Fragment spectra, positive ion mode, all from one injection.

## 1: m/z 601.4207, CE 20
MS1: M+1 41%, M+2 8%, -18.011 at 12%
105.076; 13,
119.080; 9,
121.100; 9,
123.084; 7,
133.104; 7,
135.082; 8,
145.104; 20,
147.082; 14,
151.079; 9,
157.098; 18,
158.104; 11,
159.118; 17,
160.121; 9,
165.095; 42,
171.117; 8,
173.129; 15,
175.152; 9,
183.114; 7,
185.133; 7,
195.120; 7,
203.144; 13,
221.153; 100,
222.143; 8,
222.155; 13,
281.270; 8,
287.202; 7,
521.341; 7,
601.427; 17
Ion formula C40H57O4+; adduct and structure open. A better scan would help confirm this. Retention time: 172 s.

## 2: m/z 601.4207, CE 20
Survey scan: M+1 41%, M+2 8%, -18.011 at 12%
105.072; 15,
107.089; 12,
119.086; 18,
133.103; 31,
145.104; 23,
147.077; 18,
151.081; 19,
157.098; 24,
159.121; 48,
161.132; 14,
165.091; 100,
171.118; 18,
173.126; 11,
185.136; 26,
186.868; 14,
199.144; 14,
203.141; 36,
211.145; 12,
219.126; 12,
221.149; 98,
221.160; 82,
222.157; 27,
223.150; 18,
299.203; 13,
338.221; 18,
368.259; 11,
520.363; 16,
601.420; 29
Ion formula C40H57O4+; adduct and structure open. A better scan would help confirm this. Much of the strong signal is not assigned to this ion. Retention time: 172 s.

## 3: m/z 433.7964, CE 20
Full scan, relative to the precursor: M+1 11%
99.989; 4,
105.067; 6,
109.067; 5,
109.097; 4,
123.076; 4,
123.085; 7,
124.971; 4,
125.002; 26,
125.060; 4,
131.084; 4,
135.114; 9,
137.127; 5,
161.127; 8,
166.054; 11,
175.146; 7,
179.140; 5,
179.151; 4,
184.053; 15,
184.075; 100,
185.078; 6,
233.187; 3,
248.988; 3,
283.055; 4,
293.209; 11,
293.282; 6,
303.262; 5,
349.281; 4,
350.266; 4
Reads as multiply charged ion. This ion alone may not settle the call. Retention time: 175 s.

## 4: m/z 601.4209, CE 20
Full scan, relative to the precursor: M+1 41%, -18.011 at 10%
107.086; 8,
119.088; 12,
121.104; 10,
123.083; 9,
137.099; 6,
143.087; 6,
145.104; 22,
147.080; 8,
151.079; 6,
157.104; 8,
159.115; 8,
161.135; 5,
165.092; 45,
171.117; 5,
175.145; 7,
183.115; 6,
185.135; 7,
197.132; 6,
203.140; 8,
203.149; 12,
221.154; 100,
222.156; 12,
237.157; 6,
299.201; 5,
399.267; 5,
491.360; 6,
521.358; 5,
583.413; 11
Neutral losses: H2O to 583.413. Ion formula C40H57O4+; adduct and structure open. A better scan would help confirm this. Retention time: 173 s.

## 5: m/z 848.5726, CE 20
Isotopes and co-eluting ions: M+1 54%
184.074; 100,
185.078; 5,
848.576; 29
Probably PC 40:7;O, C48H82NO9P, as [M+H]+. Retention time: 172 s.

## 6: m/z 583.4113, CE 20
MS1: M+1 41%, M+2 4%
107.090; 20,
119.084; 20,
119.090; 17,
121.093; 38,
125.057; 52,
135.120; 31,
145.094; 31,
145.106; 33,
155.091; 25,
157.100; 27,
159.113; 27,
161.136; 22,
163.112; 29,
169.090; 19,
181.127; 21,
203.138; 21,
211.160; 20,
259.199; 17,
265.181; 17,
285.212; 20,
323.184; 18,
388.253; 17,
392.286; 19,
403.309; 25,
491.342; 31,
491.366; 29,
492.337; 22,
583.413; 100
Ion formula probably C40H55O3+. A better scan would help confirm this. Much of the strong signal is not assigned to this ion. Retention time: 175 s.

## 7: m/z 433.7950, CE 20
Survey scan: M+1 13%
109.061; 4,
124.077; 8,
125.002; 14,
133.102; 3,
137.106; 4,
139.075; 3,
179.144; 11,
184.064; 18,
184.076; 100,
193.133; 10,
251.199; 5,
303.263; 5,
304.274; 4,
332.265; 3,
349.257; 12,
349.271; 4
Reads as multiply charged ion. This ion alone may not settle the call. Retention time: 174 s.

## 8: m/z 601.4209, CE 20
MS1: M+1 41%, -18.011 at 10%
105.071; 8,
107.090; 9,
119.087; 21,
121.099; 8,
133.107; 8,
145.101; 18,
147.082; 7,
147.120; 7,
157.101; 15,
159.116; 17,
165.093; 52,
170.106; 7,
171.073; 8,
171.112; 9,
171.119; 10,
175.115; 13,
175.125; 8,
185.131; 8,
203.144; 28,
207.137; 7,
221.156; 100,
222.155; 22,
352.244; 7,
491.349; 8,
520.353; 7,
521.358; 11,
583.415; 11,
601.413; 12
Neutral losses: H2O to 583.415. Assigned ions: 221.156 C14H21O2+, 203.144 C14H19O+, 159.116 C12H15+, 157.101 C12H13+, 145.101 C11H13+, 119.087 C9H11+. Ion formula probably C40H57O4+. Retention time: 173 s.

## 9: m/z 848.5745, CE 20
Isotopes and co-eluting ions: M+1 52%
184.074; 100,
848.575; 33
Probably PC 40:7;O, C48H82NO9P, as [M+H]+. A better scan would help confirm this. Retention time: 173 s.

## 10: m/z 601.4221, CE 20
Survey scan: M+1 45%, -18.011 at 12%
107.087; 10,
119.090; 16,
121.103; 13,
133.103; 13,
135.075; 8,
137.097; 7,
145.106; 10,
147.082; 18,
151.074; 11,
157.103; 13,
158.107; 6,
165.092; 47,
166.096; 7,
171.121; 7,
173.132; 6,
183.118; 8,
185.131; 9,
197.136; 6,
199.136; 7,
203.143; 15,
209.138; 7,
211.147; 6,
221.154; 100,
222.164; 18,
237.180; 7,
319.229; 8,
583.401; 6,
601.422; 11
Peaks explained: 221.154 C14H21O2+, 165.092 C10H13O2+. Ion formula probably C40H57O4+. Retention time: 174 s.

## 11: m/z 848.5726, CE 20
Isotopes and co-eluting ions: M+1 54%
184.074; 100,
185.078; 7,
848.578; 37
Probably PC 40:7;O, C48H82NO9P, as [M+H]+. A better scan would help confirm this. Retention time: 173 s.

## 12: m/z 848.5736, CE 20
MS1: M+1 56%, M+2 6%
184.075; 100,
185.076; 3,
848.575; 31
Probably PC 40:7;O, C48H82NO9P, as [M+H]+. Retention time: 172 s.

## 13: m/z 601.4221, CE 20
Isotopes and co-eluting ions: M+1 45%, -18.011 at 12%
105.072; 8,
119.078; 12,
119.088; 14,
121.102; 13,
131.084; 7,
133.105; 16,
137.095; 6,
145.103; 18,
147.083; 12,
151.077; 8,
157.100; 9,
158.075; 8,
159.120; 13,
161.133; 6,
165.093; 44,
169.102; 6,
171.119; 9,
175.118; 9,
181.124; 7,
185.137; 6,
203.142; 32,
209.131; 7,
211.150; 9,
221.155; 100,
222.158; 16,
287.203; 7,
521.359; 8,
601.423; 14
Ion formula C40H57O4+; adduct and structure open. Class: Prenol lipids. A better scan would help confirm this. Retention time: 175 s.

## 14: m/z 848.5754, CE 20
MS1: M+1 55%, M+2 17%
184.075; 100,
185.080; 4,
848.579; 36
Probably PC 40:7;O, C48H82NO9P, as [M+H]+. A better scan would help confirm this. Retention time: 174 s.

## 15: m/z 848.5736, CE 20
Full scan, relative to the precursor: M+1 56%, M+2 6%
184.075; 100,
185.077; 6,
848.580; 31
Probably PC 40:7;O, C48H82NO9P, as [M+H]+. Retention time: 171 s.

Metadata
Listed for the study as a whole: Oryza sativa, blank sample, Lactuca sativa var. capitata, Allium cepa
MS platform: Waters Xevo G2 Q-Tof
Sample metadata: growth med: soil (promix and vermiculite); tissue: leaf, stem; organism: Cucumis melo; cultivar: Samuki shirouri
Data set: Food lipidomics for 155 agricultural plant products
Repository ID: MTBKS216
